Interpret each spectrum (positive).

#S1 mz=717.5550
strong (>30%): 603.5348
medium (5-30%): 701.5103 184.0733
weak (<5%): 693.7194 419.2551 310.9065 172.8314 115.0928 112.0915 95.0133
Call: Tentative formulas, best first: C40H77O10+ (score 0.50, explains 62%). The first would be C40H76O10 as [M+H]+. RT = 13.8 min

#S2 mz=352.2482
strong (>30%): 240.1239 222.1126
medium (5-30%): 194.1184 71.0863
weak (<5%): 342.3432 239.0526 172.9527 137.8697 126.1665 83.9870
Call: Ion formula probably C20H34NO4+. RT = 14.0 min.
Peak assignments: 71.0863 = C5H11+; 194.1184 = C11H16NO2+ (loss of C9H18O2); 222.1126 = C12H16NO3+ (loss of C8H18O); 240.1239 = C12H18NO4+ (loss of C8H16)

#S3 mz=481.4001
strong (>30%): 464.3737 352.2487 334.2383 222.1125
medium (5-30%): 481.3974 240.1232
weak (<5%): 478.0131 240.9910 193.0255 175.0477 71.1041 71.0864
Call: Ion C28H53N2O4+, likely [M+NH4]+ of C28H49NO4; structure open. RT = 14.0 min.
Peak assignments: 222.1125 = C12H16NO3+; 240.1232 = C12H18NO4+; 352.2487 = C20H34NO4+ (loss of C8H19N); 464.3737 = C28H50NO4+ (loss of NH3); 481.3974 = C28H53N2O4+ (precursor)

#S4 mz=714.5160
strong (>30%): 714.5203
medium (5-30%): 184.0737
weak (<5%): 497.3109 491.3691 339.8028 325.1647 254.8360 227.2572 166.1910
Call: Tentative formulas, best first: C37H73NNaO10+ (score 0.11, explains 63%). RT = 14.0 min

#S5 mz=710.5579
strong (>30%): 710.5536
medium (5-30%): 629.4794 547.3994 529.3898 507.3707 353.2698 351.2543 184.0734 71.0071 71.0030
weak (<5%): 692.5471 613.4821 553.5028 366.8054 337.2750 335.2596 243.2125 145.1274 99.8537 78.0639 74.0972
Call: Precursor loses H2O to 692.5471. By mass alone: 74.0972 C4H12N+. RT = 14.0 min

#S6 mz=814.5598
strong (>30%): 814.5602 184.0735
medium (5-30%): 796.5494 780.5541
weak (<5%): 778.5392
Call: Ion formula probably C44H81NO10P+. Class: Glycerophospholipids. RT = 14.1 min.
Peak assignments: 778.5392 = C44H77NO8P+ (loss of 2 H2O); 796.5494 = C44H79NO9P+ (loss of H2O); 814.5602 = C44H81NO10P+ (precursor)

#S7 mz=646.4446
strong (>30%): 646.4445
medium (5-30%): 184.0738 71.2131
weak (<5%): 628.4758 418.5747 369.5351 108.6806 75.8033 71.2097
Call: Tentatively the lipid PC 26:2 (C34H64NO8P, [M+H]+). A better scan would help confirm this. RT = 14.1 min

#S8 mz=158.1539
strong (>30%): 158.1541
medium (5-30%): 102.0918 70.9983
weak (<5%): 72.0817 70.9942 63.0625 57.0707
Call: Ion C9H20NO+, likely [M+H]+ of C9H19NO; structure open. RT = 14.1 min.
Peak assignments: 57.0707 = C4H9+ (loss of C5H11NO); 72.0817 = C4H10N+ (loss of C5H10O); 102.0918 = C5H12NO+ (loss of C4H8); 158.1541 = C9H20NO+ (precursor)

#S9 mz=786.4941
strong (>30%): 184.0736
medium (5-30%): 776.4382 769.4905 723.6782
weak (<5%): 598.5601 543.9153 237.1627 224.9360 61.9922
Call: Tentatively the lipid PS 35:4;O (C41H72NO11P, [M+H]+). RT = 14.2 min.
Peak assignments: 237.1627 = C11H26O3P+

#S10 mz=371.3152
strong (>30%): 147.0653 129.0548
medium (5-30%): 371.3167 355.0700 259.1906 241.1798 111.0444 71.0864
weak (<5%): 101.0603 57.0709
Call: [M+H]+ of C22H42O4; best candidate, uncertain: Di(2-ethylhexyl) adipate, CCCCC(CC)COC(=O)CCCCC(=O)OCC(CC)CCCC. Class: Fatty Acyls. RT = 14.3 min.
Peak assignments: 71.0864 = C5H11+; 101.0603 = C5H9O2+; 111.0444 = C6H7O2+; 129.0548 = C6H9O3+; 147.0653 = C6H11O4+; 241.1798 = C14H25O3+ (loss of C8H18O); 259.1906 = C14H27O4+ (loss of C8H16); 371.3167 = C22H43O4+ (precursor)
Possible structures for C22H42O4 [M+H]+ (probability): Di(2-ethylhexyl) adipate, CCCCC(CC)COC(=O)CCCCC(=O)OCC(CC)CCCC (70%); bis(2,2,4-trimethylpentyl) hexanedioate, CC(C)CC(C)(C)COC(=O)CCCCC(=O)OCC(C)(C)CC(C)C (5%); Dioctyl adipate, CCCCCCCCOC(=O)CCCCC(=O)OCCCCCCCC (4%); other (21%)

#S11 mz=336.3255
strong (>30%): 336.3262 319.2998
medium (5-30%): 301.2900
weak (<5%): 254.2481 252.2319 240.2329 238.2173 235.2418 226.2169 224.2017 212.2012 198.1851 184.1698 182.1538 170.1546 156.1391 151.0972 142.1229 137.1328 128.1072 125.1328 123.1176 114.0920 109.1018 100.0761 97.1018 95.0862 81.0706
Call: By mass alone: 142.1229 C8H16NO+, 109.1018 C8H13+. RT = 14.3 min

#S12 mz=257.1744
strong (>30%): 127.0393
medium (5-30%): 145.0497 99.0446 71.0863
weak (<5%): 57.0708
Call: Ion formula probably C14H25O4+. RT = 14.4 min.
Peak assignments: 57.0708 = C4H9+; 71.0863 = C5H11+ (loss of C9H14O4); 99.0446 = C5H7O2+ (loss of C9H18O2); 127.0393 = C6H7O3+ (loss of C8H18O); 145.0497 = C6H9O4+ (loss of C8H16)

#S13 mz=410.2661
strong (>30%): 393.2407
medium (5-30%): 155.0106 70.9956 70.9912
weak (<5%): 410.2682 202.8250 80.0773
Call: Tentative formulas, best first: C27H34F2N+ (score 0.15, explains 41%). RT = 14.4 min

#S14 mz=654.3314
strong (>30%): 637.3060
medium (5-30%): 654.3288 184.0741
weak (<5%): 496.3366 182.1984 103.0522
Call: Ion formula probably C37H44N5O6+. RT = 14.4 min

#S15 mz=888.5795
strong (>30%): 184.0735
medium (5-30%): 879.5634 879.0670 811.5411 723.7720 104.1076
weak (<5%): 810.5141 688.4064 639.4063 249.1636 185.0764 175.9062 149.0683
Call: Ion formula probably C50H83NO10P+. RT = 14.4 min.
Peak assignments: 104.1076 = C5H14NO+

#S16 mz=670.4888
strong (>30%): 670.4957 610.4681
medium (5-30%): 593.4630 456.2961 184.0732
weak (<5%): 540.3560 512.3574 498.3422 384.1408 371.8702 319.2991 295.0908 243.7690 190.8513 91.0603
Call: Tentative formulas, best first: C37H68NO9+ (score 0.15, explains 81%). RT = 14.6 min

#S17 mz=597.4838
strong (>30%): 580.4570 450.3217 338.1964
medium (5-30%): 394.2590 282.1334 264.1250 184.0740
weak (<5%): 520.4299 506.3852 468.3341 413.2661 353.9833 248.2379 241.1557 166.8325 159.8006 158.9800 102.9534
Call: Precursor loses NH3 to 580.4570. RT = 14.6 min

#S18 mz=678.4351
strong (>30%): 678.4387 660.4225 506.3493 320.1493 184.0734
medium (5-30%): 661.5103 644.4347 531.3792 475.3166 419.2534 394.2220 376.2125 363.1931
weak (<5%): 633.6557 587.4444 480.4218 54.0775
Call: Precursor loses H2O to 660.4225. Tentative formulas, best first: C36H60N3O9+ (score 0.63, explains 82%). The first would be C36H59N3O9 as [M+H]+. If C36H60N3O9+: fragments: 660.4225 C36H58N3O8+, 531.3792 C31H51N2O5+, 506.3493 C29H48NO6+, 475.3166 C27H43N2O5+, 419.2534 C23H35N2O5+, 394.2220 C21H32NO6+, 376.2125 C21H30NO5+, 363.1931 C19H27N2O5+, 320.1493 C17H22NO5+. RT = 14.6 min

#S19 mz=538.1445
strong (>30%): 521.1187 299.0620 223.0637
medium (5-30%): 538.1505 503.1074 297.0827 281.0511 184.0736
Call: Likely siloxane background ion. RT = 14.6 min

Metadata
Mass spectrometer: Q Exactive
Run type: standard
Material: lipid standard mix
Title: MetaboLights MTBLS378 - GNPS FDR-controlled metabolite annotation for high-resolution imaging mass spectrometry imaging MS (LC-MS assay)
